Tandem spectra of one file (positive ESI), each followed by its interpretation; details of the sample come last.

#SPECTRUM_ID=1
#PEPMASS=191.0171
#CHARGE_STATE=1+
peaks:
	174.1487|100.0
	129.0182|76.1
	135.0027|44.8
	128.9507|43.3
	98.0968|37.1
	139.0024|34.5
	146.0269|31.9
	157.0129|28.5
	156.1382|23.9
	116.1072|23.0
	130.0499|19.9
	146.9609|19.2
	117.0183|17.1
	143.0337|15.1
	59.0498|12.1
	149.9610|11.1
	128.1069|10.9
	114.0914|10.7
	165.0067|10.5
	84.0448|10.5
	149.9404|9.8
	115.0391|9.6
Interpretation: Reads as inorganic or metal-containing ion. This scan alone may not settle the call. Elutes at 0.3 min.

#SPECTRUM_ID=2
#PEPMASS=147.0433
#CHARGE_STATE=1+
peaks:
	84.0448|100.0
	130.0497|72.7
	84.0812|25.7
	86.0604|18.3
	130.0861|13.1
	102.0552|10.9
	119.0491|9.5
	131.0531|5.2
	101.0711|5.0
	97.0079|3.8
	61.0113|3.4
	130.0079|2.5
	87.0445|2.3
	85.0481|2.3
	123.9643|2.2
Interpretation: Small ions: 86.0604 C4H8NO+, 84.0812 C5H10N+, 84.0448 C4H6NO+. Often a marker: 84.0812 (lysine or pipecolate immonium), 84.0448 (glutamate or glutamine fragment); isomers are possible. Elutes at 0.4 min.

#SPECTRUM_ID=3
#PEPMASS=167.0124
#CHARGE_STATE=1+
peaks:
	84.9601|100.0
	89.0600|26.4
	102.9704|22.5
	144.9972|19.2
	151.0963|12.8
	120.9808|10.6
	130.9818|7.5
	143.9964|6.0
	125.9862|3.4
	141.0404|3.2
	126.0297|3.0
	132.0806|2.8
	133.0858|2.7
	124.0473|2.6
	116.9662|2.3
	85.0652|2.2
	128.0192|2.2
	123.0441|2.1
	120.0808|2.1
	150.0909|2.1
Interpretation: Reads as inorganic or metal-containing ion. Elutes at 0.4 min.

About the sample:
Organism or sample type: Homo sapiens
Acquired on: Q Exactive
Study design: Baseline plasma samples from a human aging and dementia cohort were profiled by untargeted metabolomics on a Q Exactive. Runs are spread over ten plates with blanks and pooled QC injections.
Material: blood plasma
Project: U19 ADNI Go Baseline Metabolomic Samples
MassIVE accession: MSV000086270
